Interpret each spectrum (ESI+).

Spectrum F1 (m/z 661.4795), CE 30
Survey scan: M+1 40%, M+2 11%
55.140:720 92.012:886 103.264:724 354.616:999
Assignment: Composition C38H70KO6+; not identified further. This ion alone may not settle the call. Much of the strong signal is not assigned to this ion. Eluted at 1301 s.

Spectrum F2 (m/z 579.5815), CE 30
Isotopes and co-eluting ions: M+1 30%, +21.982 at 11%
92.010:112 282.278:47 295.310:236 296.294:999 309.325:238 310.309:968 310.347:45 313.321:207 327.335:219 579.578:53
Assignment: Likely N-[2-(heptadecanoylamino)ethyl]octadecanamide, CCCCCCCCCCCCCCCCCC(=O)NCCNC(=O)CCCCCCCCCCCCCCCC or a close isomer (C37H74N2O2, [M+H]+). Class: Fatty Acyls. (p = 0.74). Eluted at 1302 s.
Assigned peaks: 579.578: C37H75N2O2+ precursor | 313.321: C19H41N2O+ | 310.347: C21H44N+ | 309.325: C20H41N2+ | 296.294: C19H38NO+ | 295.310: C19H39N2+ | 282.278: C18H36NO+
Chance of each structure for C37H74N2O2 [M+H]+: N-[2-(heptadecanoylamino)ethyl]octadecanamide, CCCCCCCCCCCCCCCCCC(=O)NCCNC(=O)CCCCCCCCCCCCCCCC 0.74 | something else 0.26

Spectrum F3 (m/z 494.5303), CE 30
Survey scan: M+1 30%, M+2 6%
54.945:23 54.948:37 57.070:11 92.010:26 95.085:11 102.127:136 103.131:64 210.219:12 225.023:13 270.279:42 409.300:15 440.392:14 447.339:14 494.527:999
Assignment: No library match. Formula: undetermined. Low-mass fragments fit 102.127 C6H16N+, 95.085 C7H11+, 57.070 C4H9+. Eluted at 1308 s.

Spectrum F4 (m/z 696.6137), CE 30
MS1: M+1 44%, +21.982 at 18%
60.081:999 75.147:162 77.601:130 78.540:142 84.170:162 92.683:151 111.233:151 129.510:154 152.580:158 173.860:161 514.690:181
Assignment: Ion formula probably C42H82NO6+. Much of the strong signal is not assigned to this ion. Eluted at 1310 s.

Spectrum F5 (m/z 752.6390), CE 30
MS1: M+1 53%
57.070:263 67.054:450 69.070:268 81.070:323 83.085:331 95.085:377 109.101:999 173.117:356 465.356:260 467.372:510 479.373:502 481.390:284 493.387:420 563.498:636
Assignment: Ion formula probably C45H86NO7+. Eluted at 1301 s.
Assigned peaks: 493.387: C30H53O5+ | 479.373: C29H51O5+ | 467.372: C28H51O5+ | 465.356: C28H49O5+ | 173.117: C9H17O3+ | 109.101: C8H13+ | 95.085: C7H11+ | 83.085: C6H11+ | 81.070: C6H9+ | 69.070: C5H9+ | 67.054: C5H7+ | 57.070: C4H9+

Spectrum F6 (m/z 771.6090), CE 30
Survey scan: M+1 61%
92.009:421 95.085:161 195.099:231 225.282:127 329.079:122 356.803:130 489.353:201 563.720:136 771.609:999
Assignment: Ion formula probably C46H84NaO7+. This ion alone may not settle the call. Eluted at 1316 s.

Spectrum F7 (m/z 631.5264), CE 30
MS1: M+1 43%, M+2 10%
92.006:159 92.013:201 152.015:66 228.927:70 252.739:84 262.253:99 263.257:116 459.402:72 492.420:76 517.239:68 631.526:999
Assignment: Composition C38H72NaO5+; not identified further. This ion alone may not settle the call. Eluted at 1313 s.

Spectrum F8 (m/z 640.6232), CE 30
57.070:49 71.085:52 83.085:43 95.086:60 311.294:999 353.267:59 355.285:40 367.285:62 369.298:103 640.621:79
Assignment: Ion formula probably C40H82NO4+. The spectrum may be mixed. Eluted at 1309 s.
Assigned peaks: 640.621: C40H82NO4+ precursor | 311.294: C20H39O2+ | 95.086: C7H11+ | 83.085: C6H11+ | 71.085: C5H11+ | 57.070: C4H9+

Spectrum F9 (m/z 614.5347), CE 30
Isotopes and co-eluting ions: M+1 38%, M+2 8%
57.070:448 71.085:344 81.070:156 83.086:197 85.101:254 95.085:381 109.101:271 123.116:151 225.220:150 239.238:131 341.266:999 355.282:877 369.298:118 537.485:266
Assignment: Composition C36H72NO6+; not identified further. (p = 0.98). Eluted at 1305 s.
Assigned peaks: 537.485: C34H65O4+ (C2H7NO2 lost) | 369.298: C22H41O4+ | 355.282: C21H39O4+ | 225.220: C15H29O+ | 123.116: C9H15+ | 109.101: C8H13+ | 95.085: C7H11+ | 85.101: C6H13+ | 83.086: C6H11+ | 81.070: C6H9+ | 71.085: C5H11+ | 57.070: C4H9+

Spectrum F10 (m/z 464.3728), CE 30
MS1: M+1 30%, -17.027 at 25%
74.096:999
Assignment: Ion formula probably C28H50NO4+. (p = 0.78). Eluted at 1298 s.
Assigned peaks: 74.096: C4H12N+

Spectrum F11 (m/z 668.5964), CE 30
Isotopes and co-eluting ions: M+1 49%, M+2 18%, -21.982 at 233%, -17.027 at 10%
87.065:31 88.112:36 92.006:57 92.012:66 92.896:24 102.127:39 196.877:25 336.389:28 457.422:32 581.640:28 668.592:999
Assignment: Ion formula probably C42H79NNaO3+. This ion alone may not settle the call. Eluted at 1307 s.

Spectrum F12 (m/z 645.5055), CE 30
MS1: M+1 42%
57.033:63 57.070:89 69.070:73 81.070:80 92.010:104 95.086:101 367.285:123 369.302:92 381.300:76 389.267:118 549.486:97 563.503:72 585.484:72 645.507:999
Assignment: Composition C38H70NaO6+; not identified further. Class: Glycerolipids. (p = 0.99). Eluted at 1300 s.
Assigned peaks: 645.507: C38H70NaO6+ precursor | 585.484: C36H66NaO4+ (C2H4O2 lost) | 563.503: C36H67O4+ (C2H3NaO2 lost) | 549.486: C35H65O4+ (C3H5NaO2 lost) | 381.300: C23H41O4+ | 95.086: C7H11+ | 81.070: C6H9+ | 69.070: C5H9+ | 57.070: C4H9+ | 57.033: C3H5O+

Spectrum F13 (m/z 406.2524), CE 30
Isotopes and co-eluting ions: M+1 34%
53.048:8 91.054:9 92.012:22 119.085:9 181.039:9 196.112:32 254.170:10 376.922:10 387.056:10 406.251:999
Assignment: Likely diAMS, CC(C)(c1ccccc1)c1ccc(Nc2ccc(C(C)(C)c3ccccc3)cc2)cc1 (C30H31N, [M+H]+). Eluted at 1311 s.

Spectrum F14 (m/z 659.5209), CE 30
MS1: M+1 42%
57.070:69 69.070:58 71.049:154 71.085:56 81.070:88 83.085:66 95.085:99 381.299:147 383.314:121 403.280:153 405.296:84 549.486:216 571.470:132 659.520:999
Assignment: Ion formula probably C39H72NaO6+. Eluted at 1314 s.
Assigned peaks: 659.520: C39H72NaO6+ precursor | 571.470: C37H63O4+ (C2H9NaO2 lost) | 405.296: C23H42NaO4+ | 403.280: C23H40NaO4+ | 383.314: C23H43O4+ | 381.299: C23H41O4+ | 95.085: C7H11+ | 83.085: C6H11+ | 81.070: C6H9+ | 71.085: C5H11+ | 71.049: C4H7O+ | 69.070: C5H9+ | 57.070: C4H9+

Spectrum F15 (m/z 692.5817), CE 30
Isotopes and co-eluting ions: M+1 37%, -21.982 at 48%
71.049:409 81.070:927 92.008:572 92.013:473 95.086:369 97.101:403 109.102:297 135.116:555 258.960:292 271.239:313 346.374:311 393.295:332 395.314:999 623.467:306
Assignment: Ion formula probably C42H78NO6+. (p = 0.70). Eluted at 1306 s.
Assigned peaks: 395.314: C24H43O4+ | 135.116: C10H15+ | 109.102: C8H13+ | 97.101: C7H13+ | 95.086: C7H11+ | 81.070: C6H9+ | 71.049: C4H7O+

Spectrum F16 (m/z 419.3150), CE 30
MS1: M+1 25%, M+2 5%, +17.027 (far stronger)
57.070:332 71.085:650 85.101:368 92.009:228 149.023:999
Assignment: C26H43O4+; most likely C26H42O4 as [M+H]+. No structure assigned. (p = 0.98). Eluted at 1309 s.
Assigned peaks: 149.023: C8H5O3+ | 85.101: C6H13+ | 71.085: C5H11+ | 57.070: C4H9+
Chance of each structure for C26H42O4 [M+H]+: Diisononyl phthalate, CC(C)CCCCCCOC(=O)c1ccccc1C(=O)OCCCCCCC(C)C 0.30 | Bis(3,5,5-trimethylhexyl) phthalate, CC(CCOC(=O)c1ccccc1C(=O)OCCC(C)CC(C)(C)C)CC(C)(C)C 0.05 | bis(2,4-dimethylheptyl) benzene-1,2-dicarboxylate, CCCC(C)CC(C)COC(=O)c1ccccc1C(=O)OCC(C)CC(C)CCC 0.03 | something else 0.62

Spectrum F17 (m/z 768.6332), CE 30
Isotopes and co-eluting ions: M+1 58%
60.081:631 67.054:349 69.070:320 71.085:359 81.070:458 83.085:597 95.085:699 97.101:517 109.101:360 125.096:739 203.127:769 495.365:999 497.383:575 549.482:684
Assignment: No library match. Formula: undetermined. Low-mass fragments fit 125.096 C8H13O+, 109.101 C8H13+, 97.101 C7H13+, 95.085 C7H11+, 83.085 C6H11+, 81.070 C6H9+, 71.085 C5H11+, 69.070 C5H9+, 67.054 C5H7+, 60.081 C3H10N+. Eluted at 1297 s.

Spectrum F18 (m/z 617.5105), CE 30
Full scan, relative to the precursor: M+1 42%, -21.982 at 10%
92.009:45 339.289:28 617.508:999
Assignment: Ion formula probably C37H70NaO5+. Eluted at 1297 s.
Assigned peaks: 617.508: C37H70NaO5+ precursor | 339.289: C21H39O3+

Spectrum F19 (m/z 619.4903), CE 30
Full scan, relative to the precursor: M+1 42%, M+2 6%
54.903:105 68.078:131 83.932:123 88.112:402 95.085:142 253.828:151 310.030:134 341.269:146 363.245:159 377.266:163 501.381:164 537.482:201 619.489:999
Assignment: Composition C36H68NaO6+; not identified further. This ion alone may not settle the call. Eluted at 1303 s.

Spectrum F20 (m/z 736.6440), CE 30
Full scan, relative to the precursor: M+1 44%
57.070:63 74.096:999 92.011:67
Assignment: Ion formula probably C45H86NO6+. (p = 0.67). Eluted at 1314 s.
Assigned peaks: 74.096: C4H12N+ | 57.070: C4H9+

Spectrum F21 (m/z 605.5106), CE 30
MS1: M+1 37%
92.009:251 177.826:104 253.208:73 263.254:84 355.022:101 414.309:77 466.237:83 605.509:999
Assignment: Composition C36H70NaO5+; not identified further. This ion alone may not settle the call. Eluted at 1314 s.

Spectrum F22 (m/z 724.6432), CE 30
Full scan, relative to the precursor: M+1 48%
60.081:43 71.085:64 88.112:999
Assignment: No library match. Formula candidates: C44H86NO6+ (62% of fragment height). Low-mass fragments fit 88.112 C5H14N+, 71.085 C5H11+. Eluted at 1314 s.

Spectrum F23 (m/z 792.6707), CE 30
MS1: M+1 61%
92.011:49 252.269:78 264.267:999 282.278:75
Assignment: Likely the lipid HexCer 42:2;O2 (C48H91NO8, [M+H-H2O]+). (p = 0.79). Eluted at 1297 s.
Assigned peaks: 282.278: C18H36NO+ | 264.267: C18H34N+ | 252.269: C17H34N+

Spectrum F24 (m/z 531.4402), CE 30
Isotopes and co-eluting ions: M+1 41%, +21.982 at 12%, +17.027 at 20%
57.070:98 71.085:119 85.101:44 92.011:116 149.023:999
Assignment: Ion formula probably C34H59O4+. This scan alone may not settle the call. (p = 0.85). Eluted at 1300 s.
Assigned peaks: 149.023: C8H5O3+ | 85.101: C6H13+ | 71.085: C5H11+ | 57.070: C4H9+

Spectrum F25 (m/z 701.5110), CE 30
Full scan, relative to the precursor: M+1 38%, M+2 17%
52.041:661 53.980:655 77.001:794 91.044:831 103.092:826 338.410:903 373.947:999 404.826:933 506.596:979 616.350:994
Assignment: Composition C41H74KO6+; not identified further. This ion alone may not settle the call. Much of the strong signal is not assigned to this ion. Eluted at 1316 s.

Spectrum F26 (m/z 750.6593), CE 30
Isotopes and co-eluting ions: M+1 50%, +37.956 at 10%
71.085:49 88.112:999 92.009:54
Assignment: Ion formula probably C46H88NO6+. (p = 0.56). Eluted at 1314 s.
Assigned peaks: 71.085: C5H11+

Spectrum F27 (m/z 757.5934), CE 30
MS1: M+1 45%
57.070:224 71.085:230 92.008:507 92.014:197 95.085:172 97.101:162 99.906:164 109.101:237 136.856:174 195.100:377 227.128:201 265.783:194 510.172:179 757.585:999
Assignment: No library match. Formula: undetermined. Low-mass fragments fit 109.101 C8H13+, 97.101 C7H13+, 95.085 C7H11+, 71.085 C5H11+, 57.070 C4H9+. Eluted at 1297 s.

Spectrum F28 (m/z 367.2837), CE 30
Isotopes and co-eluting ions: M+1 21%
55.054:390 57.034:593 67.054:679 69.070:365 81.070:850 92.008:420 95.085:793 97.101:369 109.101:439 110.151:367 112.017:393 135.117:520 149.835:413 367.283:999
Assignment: Ion formula probably C22H39O4+. This scan alone may not settle the call. (p = 0.83). Eluted at 1301 s.
Assigned peaks: 367.283: C22H39O4+ precursor | 135.117: C10H15+ | 109.101: C8H13+ | 97.101: C7H13+ | 95.085: C7H11+ | 81.070: C6H9+ | 69.070: C5H9+ | 67.054: C5H7+ | 57.034: C3H5O+ | 55.054: C4H7+
Chance of each structure for C22H38O4 [M+H]+: Plakortide N, CCC=CC(CC)CC(=CC1(CC)CC(CC)C(CC(=O)O)OO1)CC 0.08 | 3-(19-hydroxynonadeca-1,5-dien-3-ynoxy)propane-1,2-diol, OCCCCCCCCCCCCCC=CC#CC=COCC(O)CO 0.05 | plakortide H, CCC=CC(CC)CC(C)=CC1(CC)CC(CC)C(CC(=O)OC)OO1 0.03 | something else 0.84

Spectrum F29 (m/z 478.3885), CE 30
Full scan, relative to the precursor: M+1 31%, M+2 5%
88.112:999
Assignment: Ion formula probably C29H52NO4+. (p = 0.81). Eluted at 1301 s.
Assigned peaks: 88.112: C5H14N+

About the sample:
Organism: Mus musculus
Instrument: Thermo Q Exactive Orbitrap
Treatment: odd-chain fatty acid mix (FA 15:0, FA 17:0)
Dose: 100 uM
Genotype: wild type
Material: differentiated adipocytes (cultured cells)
Time: 96 h
Strain: 3T3-L1
Title: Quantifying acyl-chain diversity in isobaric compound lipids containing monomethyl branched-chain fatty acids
